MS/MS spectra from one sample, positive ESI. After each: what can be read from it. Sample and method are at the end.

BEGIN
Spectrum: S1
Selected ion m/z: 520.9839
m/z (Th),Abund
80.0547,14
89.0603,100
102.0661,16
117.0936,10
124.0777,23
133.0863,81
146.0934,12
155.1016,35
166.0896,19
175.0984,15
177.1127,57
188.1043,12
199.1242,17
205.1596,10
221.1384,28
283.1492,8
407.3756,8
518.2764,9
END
Low-mass fragments fit 133.0863 C6H13O3+, 102.0661 C3H8N3O+, 89.0603 C4H9O2+. Possible markers: 133.0863 (polyethylene glycol unit), 89.0603 (polyethylene glycol unit). tR 4.0 min.

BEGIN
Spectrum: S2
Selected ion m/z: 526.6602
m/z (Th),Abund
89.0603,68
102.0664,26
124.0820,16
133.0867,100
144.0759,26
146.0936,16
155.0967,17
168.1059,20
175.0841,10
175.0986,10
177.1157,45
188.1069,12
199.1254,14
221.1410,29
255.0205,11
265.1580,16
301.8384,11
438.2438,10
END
Low-mass fragments fit 133.0867 C6H13O3+, 89.0603 C4H9O2+. Possible markers: 133.0867 (polyethylene glycol unit), 89.0603 (polyethylene glycol unit). tR 4.0 min.

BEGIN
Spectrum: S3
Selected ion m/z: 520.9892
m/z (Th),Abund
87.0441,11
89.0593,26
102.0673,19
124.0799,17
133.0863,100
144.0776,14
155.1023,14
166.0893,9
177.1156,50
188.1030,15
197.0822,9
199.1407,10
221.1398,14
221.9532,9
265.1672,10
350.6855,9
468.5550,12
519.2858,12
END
Low-mass fragments fit 133.0863 C6H13O3+, 89.0593 C4H9O2+, 87.0441 C4H7O2+. Possible markers: 133.0863 (polyethylene glycol unit), 89.0593 (polyethylene glycol unit). tR 4.0 min.

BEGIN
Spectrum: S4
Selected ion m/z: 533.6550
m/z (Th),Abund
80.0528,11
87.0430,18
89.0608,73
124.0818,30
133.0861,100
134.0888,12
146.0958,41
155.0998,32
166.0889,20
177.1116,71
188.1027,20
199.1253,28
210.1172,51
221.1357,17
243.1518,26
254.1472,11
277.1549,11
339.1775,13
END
Low-mass fragments fit 146.0958 C10H12N+, 89.0608 C4H9O2+. Possible markers: 89.0608 (polyethylene glycol unit). tR 4.0 min.

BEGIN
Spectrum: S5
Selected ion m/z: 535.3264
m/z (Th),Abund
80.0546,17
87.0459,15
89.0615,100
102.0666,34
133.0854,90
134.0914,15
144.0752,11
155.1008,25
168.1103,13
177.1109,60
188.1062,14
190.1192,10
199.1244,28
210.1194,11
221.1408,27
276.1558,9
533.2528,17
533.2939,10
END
No confident match or formula. tR 4.0 min.

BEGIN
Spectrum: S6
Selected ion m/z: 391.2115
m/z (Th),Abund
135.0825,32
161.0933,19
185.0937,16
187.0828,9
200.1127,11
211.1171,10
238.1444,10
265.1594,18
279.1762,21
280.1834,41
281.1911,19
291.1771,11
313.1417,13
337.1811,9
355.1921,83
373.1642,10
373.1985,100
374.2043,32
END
Best ion formula, uncertain: C22H31O6+. This scan alone may not settle the call. tR 4.0 min.

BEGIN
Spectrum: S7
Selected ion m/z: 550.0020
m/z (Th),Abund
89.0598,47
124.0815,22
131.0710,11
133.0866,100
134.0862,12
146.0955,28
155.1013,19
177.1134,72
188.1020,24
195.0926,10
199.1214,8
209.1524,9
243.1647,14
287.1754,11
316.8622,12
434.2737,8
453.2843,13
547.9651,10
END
Low-mass fragments fit 133.0866 C6H13O3+, 131.0710 C6H11O3+, 89.0598 C4H9O2+. Possible markers: 133.0866 (polyethylene glycol unit), 89.0598 (polyethylene glycol unit). tR 4.0 min.

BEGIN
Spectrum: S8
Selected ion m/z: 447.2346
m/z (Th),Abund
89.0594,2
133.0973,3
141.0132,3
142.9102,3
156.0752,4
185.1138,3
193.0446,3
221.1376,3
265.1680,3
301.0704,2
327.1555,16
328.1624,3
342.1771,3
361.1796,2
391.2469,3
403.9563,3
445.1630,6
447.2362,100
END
[M+Na]+ of C23H36O7; best candidate, uncertain: pravastatin, CCC(C)C(=O)OC1CC(O)C=C2C=CC(C)C(CCC(O)CC(O)CC(=O)O)C21. tR 4.0 min.

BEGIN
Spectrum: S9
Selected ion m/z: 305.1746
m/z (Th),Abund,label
128.0612,17,
129.0694,46,C10H9+
141.0703,30,C11H9+
143.0847,70,
155.0855,37,C12H11+
157.1014,52,C12H13+
167.0859,16,C13H11+
169.1013,15,C13H13+
181.0975,23,
183.1165,100,C14H15+
199.1498,89,
201.1267,95,C14H17O+
209.1330,87,C16H17+
223.1491,17,C17H19+
233.1328,44,C18H17+
251.1419,30,
269.1532,69,C18H21O2+
270.1491,20,
END
C18H25O4+; most likely C18H24O4 as [M+H]+. No structure assigned. tR 4.1 min.

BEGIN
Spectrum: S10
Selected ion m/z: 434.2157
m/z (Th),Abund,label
114.0924,51,C6H12NO+
115.0777,4,
132.1025,6,C6H14NO2+
148.0359,3,
189.1723,4,
195.0651,11,C10H11O4+
207.0672,7,C14H9NO+•
212.0687,4,
266.1199,4,
285.1099,4,
299.1673,4,
348.9941,4,
359.3390,4,
375.2000,3,
418.3192,4,
421.1236,4,
431.8670,5,
434.2174,100,C23H32NO7+ precursor
END
[M+H]+ of C23H31NO7; best candidate, uncertain: mycophenolate mofetil, COc1c(C)c2c(c(O)c1CC=C(C)CCC(=O)OCCN1CCOCC1)C(=O)OC2. Class: Isocoumarans. tR 4.1 min.
Structure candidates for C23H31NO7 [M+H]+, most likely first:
mycophenolate mofetil, COc1c(C)c2c(c(O)c1CC=C(C)CCC(=O)OCCN1CCOCC1)C(=O)OC2: 58%
COc1c(C)c2c(c(O)c1CC=C(C)CCC(=O)OCCN1CCOCC1)C(=O)CO2: 5%
COc1c(O)c2c(c(C)c1CC=C(C)CCC(=O)OCCN1CCOCC1)COC2=O: 4%
COc1c(C)c2c(c(O)c1CC=C(C)CCC(=O)OC(C)N1CCOCC1)C(=O)OC2: 3%
something else: 30%

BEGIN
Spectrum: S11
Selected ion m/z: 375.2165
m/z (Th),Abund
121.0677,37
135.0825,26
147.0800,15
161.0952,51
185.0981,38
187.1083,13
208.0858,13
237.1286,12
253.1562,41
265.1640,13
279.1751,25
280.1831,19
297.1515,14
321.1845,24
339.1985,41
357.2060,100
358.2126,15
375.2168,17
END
[M+H]+ of C22H30O5; best candidate, uncertain: methylprednisolone, CC1CC2C(C(O)CC3(C)C2CCC3(O)C(=O)CO)C2(C)C=CC(=O)C=C12. tR 4.1 min.

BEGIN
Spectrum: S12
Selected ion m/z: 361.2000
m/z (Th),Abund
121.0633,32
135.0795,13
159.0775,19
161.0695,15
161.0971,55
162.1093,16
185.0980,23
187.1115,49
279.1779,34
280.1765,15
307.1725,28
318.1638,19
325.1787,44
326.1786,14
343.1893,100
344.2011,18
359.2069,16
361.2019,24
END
C21H29O5+; most likely C21H28O5 as [M+H]+. No structure assigned. tR 4.1 min.

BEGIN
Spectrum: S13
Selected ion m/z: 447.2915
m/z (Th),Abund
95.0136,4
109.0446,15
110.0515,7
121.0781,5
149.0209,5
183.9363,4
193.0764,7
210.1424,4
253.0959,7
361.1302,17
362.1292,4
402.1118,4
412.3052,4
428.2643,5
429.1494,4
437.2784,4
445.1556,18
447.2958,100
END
Best ion formula, uncertain: C21H44NaO8+. Another ion of the same compound would help confirm this. tR 4.2 min.

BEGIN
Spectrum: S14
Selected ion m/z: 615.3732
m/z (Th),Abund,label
129.0907,14,C7H13O2+
133.0832,7,
157.1026,7,
228.1764,7,
245.1910,8,C17H25O+
255.2152,12,
267.2141,7,
367.3011,11,
385.3104,100,C26H41O2+
386.3105,19,
387.3161,10,
403.3197,14,C26H43O3+
404.3238,17,
421.3374,15,
467.1502,13,
544.3434,7,
579.3719,12,
580.3704,8,
END
C32H55O11+; most likely C32H54O11 as [M+H]+. No structure assigned. This scan alone may not settle the call. tR 4.3 min.

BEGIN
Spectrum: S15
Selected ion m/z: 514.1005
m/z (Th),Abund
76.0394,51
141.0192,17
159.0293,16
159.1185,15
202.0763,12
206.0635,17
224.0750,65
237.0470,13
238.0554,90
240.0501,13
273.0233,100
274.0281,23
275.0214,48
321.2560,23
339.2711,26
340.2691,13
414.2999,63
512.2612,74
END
Low-mass fragments fit 141.0192 C6H5O4+, 76.0394 C2H6NO2+. tR 4.3 min.

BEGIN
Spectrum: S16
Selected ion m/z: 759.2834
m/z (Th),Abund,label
109.0439,10,
163.9068,12,
252.0950,9,
297.1228,21,C17H17N2O3+
298.1160,16,C13H18N2O6+•
301.1660,9,
303.1017,10,C20H15O3+
321.2007,9,C14H29N2O6+
330.1608,11,C21H20N3O+
374.0903,10,
447.1781,9,C22H27N2O8+
457.0779,9,
459.1281,9,
473.1599,20,
596.6726,10,
652.6566,11,
677.9980,10,
759.2832,100,C39H43N4O12+ precursor
END
C39H43N4O12+; most likely C39H42N4O12 as [M+H]+. No structure assigned. Class: Tetrapyrroles and derivatives. This scan alone may not settle the call. tR 4.4 min.

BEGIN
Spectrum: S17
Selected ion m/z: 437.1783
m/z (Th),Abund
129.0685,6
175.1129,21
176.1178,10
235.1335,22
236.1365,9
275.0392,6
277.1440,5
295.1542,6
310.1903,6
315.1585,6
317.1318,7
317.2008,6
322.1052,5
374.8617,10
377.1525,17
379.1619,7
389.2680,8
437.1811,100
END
Best ion formula, uncertain: C20H30NaO9+. tR 4.4 min.

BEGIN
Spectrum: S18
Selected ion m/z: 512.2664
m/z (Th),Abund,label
76.0398,100,C2H6NO2+
85.0655,16,C5H9O+
141.0704,20,C11H9+
147.1194,22,
158.9779,51,
159.1172,22,C12H15+
224.0779,38,C7H14NO7+
238.0510,22,C14H8NO3+
240.0506,19,C10H10NO6+
291.0341,74,
311.2715,25,
321.2592,18,C24H33+
334.0282,16,
339.2684,34,C24H35O+
414.3007,61,C26H40NO3+
419.2285,15,C23H33NO6+•
509.0455,16,
512.2698,98,C26H42NO7S+ precursor
END
Best ion formula, uncertain: C26H42NO7S+. This scan alone may not settle the call. tR 4.4 min.
Structure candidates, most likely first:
CC(CCC(=O)NCC(=O)O)C1CCC2C3CC=C4CC(OS(=O)(=O)O)CCC4(C)C3CCC12C as [M+H]+: 10%
CC(CCC(=O)NCC(=O)O)C1CCC2C3C(O)CC4CC(OS(=O)(=O)O)CCC4(C)C3CCC12C as [M+H-H2O]+: 9%
glycodeoxycholic acid 3-sulfate, CC(CCC(=O)NCC(=O)O)C1CCC2C3CCC4CC(OS(=O)(=O)O)CCC4(C)C3CC(O)C12C as [M+H-H2O]+: 3%
something else: 78%

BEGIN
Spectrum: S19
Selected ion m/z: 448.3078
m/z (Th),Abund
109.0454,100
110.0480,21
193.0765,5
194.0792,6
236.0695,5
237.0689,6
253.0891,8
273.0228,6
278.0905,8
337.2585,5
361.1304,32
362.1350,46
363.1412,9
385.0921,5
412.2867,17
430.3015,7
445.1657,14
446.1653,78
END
The ion is C26H42NO5+. This scan alone may not settle the call. Some main peaks are unassigned, so the spectrum may be mixed. tR 4.4 min.

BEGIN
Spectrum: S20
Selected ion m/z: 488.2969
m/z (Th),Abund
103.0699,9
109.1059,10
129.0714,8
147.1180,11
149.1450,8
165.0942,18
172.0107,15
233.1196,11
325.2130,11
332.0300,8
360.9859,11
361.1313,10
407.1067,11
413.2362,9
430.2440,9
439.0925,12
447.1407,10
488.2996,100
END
The ion is C26H43NNaO6+. This scan alone may not settle the call. tR 4.4 min.

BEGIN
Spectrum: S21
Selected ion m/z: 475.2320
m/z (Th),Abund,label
101.0230,12,C4H5O3+
135.0811,39,C9H11O+
149.0964,10,C10H13O+
161.0972,35,C11H13O+
185.0960,27,C13H13O+
187.1119,11,C13H15O+
211.1155,11,
251.1414,14,
253.1589,37,C18H21O+
293.1885,21,
321.1827,44,
339.1961,55,C22H27O3+
340.2000,17,
357.2142,11,
439.2229,10,
457.2229,100,C26H33O7+
458.2202,24,
475.2319,10,C26H35O8+ precursor
END
[M+H]+ of C26H34O8; probably Methylprednisolone hemisuccinate, CC1CC2C(C(O)CC3(C)C2CCC3(O)C(=O)COC(=O)CCC(=O)O)C2(C)C=CC(=O)C=C12 or a near isomer. tR 4.5 min.
Structure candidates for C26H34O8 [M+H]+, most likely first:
CC1CC2C(C(OC(=O)CCC(=O)O)CC3(C)C2CCC3(O)C(=O)CO)C2(C)C=CC(=O)C=C12: 15%
CC1CC2C(C(O)CC3(C)C2CCC3(O)C(=O)OCC(=O)CCC(=O)O)C2(C)C=CC(=O)C=C12: 12%
Methylprednisolone hemisuccinate, CC1CC2C(C(O)CC3(C)C2CCC3(O)C(=O)COC(=O)CCC(=O)O)C2(C)C=CC(=O)C=C12: 11%
CC1CC2C(C(O)CC3(C)C2CCC3(OC(=O)CCC(=O)O)C(=O)CO)C2(C)C=CC(=O)C=C12: 10%
CC1=CC(=O)C=C2CCC3C(C(O)CC4(C)C3CCC4(O)C(=O)COC(=O)CCC(=O)O)C12C: 8%
something else: 44%

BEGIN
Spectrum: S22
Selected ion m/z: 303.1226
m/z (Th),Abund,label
159.0440,11,C10H7O2+
160.0476,3,
177.0546,8,C10H9O3+
178.0562,2,
195.0664,9,C10H11O4+
207.0650,100,C11H11O4+
208.0685,11,
261.1112,3,
275.1255,22,
276.1289,4,
303.1216,22,C17H19O5+ precursor
END
[M+H-H2O]+ of C17H20O6; best candidate, uncertain: mycophenolic acid, COc1c(C)c2c(c(O)c1CC=C(C)CCC(=O)O)C(=O)OC2. tR 4.5 min.
Structure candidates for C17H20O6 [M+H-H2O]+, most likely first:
mycophenolic acid, COc1c(C)c2c(c(O)c1CC=C(C)CCC(=O)O)C(=O)OC2: 61%
COc1c(C)c2c(c(O)c1CC=C(C)CCC(=O)O)CC(=O)O2: 3%
something else: 36%

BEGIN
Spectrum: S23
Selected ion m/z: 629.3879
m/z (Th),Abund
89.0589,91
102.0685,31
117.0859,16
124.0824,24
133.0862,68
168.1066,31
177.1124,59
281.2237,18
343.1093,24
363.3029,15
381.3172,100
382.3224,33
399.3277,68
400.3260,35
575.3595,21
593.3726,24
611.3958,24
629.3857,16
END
C33H57O11+; most likely C33H56O11 as [M+H]+. No structure assigned. tR 4.5 min.

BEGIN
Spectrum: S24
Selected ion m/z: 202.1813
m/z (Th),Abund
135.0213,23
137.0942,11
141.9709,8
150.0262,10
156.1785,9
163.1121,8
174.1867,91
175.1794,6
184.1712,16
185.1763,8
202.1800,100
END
The ion is C11H24NO2+. This scan alone may not settle the call. tR 4.5 min.

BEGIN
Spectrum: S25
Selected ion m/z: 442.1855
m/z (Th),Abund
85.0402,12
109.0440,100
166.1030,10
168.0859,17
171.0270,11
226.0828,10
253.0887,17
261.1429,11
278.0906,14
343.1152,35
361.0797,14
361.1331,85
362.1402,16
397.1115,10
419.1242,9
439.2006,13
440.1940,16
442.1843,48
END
Best ion formula, uncertain: C22H29NNaO7+. Another ion of the same compound would help confirm this. Some main peaks are unassigned, so the spectrum may be mixed. tR 4.6 min.

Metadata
Source: Homo sapiens
Mass spectrometer: maXis impact HD
Study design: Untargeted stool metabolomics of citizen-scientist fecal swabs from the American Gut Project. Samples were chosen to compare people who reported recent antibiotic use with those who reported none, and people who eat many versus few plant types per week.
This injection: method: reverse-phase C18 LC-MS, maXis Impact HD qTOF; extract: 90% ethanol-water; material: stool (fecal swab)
Title: American Gut Phase 1 - Metabolomics
MassIVE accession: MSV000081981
